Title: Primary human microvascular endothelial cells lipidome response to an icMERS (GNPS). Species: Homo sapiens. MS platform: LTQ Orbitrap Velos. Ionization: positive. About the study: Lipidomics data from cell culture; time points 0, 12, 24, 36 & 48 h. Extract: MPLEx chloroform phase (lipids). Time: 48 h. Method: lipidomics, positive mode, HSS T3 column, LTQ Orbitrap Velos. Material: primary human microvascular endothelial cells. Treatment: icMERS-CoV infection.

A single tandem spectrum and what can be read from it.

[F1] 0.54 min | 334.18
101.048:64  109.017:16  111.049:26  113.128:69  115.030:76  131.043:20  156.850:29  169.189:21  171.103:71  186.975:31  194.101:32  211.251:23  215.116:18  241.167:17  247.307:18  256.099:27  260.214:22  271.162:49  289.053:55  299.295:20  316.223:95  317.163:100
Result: Not annotated.
